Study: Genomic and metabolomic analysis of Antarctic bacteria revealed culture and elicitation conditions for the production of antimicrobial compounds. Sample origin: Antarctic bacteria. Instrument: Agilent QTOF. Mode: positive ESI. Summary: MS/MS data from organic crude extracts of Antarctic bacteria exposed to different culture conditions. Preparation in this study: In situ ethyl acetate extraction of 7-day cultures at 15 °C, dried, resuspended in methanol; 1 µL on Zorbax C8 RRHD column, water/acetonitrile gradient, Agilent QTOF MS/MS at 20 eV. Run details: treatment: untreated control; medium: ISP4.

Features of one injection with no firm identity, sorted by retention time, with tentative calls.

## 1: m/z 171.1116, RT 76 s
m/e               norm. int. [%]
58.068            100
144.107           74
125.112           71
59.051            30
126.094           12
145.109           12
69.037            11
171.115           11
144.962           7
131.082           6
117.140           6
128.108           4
Best ion formula, uncertain: C8H15N2O2+. Another ion of the same compound would help confirm this. Some main peaks are unassigned, so the spectrum may be mixed.

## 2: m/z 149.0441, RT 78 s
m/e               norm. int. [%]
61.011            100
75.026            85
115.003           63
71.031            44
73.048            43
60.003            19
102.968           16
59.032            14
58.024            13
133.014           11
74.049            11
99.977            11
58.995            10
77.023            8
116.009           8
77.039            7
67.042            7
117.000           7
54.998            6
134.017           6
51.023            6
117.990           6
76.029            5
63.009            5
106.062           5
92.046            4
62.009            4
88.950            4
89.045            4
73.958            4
Possibly a dimer of the ion at 75.026. Low-mass fragments fit 77.023 C2H5O3+. Formula: undetermined. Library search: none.

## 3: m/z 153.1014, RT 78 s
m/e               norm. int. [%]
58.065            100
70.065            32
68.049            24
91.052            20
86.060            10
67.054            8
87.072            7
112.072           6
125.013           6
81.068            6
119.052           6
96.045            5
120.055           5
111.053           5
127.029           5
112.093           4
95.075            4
C8H13N2O+; most likely C8H12N2O as [M+H]+. No structure assigned. Confidence 0.81.
Fragment ions: m/z 96.045 C5H6NO+ (C3H7N lost); m/z 86.060 C4H8NO+ (C4H5N lost); m/z 81.068 C6H9+ (C2H4N2O lost); m/z 70.065 C4H8N+ (C4H5NO lost); m/z 68.049 C4H6N+ (C4H7NO lost); m/z 67.054 C5H7+ (C3H6N2O lost); m/z 58.065 C3H8N+ (C5H5NO lost)

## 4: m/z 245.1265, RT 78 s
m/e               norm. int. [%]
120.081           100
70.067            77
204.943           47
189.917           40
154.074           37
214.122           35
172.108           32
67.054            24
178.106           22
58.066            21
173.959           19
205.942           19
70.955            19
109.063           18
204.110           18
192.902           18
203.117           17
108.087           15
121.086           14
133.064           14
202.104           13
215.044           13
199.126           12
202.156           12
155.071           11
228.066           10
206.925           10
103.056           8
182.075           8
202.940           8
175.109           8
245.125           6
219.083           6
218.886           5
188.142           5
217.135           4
Best ion formula, uncertain: C14H17N2O2+. Some main peaks are unassigned, so the spectrum may be mixed.

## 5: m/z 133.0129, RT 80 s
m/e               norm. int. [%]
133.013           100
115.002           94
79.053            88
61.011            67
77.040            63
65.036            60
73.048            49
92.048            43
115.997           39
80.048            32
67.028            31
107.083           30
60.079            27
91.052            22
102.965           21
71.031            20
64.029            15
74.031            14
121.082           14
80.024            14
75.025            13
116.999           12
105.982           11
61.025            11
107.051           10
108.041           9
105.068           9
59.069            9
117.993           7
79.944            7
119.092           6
Best ion formula, uncertain: C4H5O5+. Some main peaks are unassigned, so the spectrum may be mixed.

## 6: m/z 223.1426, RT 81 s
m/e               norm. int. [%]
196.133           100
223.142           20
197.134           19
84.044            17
Best ion formula, uncertain: C12H19N2O2+. This scan alone may not settle the call. Confidence 0.75.
Fragment ions: m/z 223.142 precursor; m/z 196.133 C11H18NO2+ (HCN lost); m/z 84.044 C4H6NO+

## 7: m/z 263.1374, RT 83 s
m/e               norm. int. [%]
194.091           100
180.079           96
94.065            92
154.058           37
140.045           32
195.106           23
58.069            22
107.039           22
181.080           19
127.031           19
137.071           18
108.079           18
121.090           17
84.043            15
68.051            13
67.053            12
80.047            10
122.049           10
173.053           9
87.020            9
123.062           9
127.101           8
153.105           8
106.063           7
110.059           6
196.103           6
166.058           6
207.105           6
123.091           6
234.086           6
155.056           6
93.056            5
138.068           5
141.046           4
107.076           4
Formula candidates: C14H19N2O3+ (score 0.58, explains 62%). Assuming C14H19N2O3+: peaks explained: 180.079 C13H10N+, 137.071 C7H9N2O+, 123.091 C7H11N2+, 110.059 C6H8NO+, 108.079 C7H10N+, 106.063 C7H8N+, 94.065 C6H8N+, 93.056 C3H9O3+, 87.020 C2H3N2O2+, 84.043 C4H6NO+, 68.051 C4H6N+, 67.053 C5H7+. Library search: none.

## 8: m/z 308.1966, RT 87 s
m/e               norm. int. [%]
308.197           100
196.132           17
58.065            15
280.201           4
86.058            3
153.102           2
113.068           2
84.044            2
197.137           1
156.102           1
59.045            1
Best ion formula, uncertain: C16H26N3O3+. Confidence 0.68.
Fragment ions: m/z 308.197 precursor; m/z 280.201 C15H26N3O2+ (CO lost); m/z 196.132 C11H18NO2+; m/z 156.102 C8H14NO2+; m/z 153.102 C8H13N2O+; m/z 86.058 C4H8NO+; m/z 84.044 C4H6NO+; m/z 58.065 C3H8N+

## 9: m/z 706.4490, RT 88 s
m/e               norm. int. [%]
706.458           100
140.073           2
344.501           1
Best ion formula, uncertain: C39H64NO10+. This scan alone may not settle the call.

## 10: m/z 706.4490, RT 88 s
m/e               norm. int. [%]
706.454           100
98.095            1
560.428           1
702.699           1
Best ion formula, uncertain: C39H64NO10+. This scan alone may not settle the call. Confidence 0.69.
Candidates for C39H63NO10 [M+H]+, with the chance of each: 0.26 beta-Chaconine, CC1CCC2C(C)C3C(CC4C5CC=C6CC(OC7OC(CO)C(O)C(O)C7OC7OC(C)C(O)C(O)C7O)CCC6(C)C5CCC43C)N2C1; 0.09 beta2-Chaconine, CC1CCC2C(C)C3C(CC4C5CC=C6CC(OC7OC(CO)C(OC8OC(C)C(O)C(O)C8O)C(O)C7O)CCC6(C)C5CCC43C)N2C1; 0.65 something else
Fragment ions: m/z 706.454 precursor; m/z 560.428 C34H58NO5+; m/z 98.095 C6H12N+

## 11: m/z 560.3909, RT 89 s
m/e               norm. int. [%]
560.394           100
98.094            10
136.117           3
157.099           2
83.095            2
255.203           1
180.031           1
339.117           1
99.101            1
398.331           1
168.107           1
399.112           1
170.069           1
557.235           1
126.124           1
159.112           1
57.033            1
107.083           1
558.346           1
Best ion formula, uncertain: C33H54NO6+.

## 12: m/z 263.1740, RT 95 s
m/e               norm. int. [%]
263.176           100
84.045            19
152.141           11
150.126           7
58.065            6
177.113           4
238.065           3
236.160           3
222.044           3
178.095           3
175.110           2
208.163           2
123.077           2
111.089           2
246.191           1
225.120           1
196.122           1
Low-mass fragments fit 84.045 C4H6NO+, 58.065 C3H8N+. Formula: undetermined. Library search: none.

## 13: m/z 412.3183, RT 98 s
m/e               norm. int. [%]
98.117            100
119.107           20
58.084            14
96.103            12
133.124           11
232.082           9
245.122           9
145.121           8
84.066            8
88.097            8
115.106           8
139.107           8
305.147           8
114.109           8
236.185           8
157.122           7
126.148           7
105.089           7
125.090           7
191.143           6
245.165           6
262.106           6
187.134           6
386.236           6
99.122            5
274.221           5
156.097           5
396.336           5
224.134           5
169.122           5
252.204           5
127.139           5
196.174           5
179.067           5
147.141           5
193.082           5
The ion is C27H42NO2+. This scan alone may not settle the call.

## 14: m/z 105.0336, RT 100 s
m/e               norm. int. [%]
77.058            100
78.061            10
Best ion formula, uncertain: C7H5O+. This scan alone may not settle the call. Some main peaks are unassigned, so the spectrum may be mixed.

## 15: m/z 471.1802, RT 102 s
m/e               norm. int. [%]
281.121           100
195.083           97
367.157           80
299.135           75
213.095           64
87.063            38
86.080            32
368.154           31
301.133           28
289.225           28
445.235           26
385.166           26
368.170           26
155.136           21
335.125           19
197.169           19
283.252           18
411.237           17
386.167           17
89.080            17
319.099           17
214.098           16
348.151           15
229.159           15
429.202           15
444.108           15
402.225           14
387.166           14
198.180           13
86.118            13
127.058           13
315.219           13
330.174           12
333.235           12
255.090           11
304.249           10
The ion is C20H32NaO11+. This scan alone may not settle the call.

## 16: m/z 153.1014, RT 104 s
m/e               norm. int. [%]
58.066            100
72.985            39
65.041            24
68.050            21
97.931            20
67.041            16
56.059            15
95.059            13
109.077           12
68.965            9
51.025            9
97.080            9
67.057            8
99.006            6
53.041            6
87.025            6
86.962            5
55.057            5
Best ion formula, uncertain: C8H13N2O+. This scan alone may not settle the call. Confidence 0.84.
Candidates for C8H14N2O2 [M+H-H2O]+, with the chance of each: 0.15 Levetiracetam, CCC(C(N)=O)N1CCCC1=O; 0.85 something else
Fragment ions: m/z 109.077 C6H9N2+ (C2H4O lost); m/z 95.059 C5H7N2+ (C3H6O lost); m/z 68.050 C4H6N+ (C4H7NO lost); m/z 58.066 C3H8N+ (C5H5NO lost)
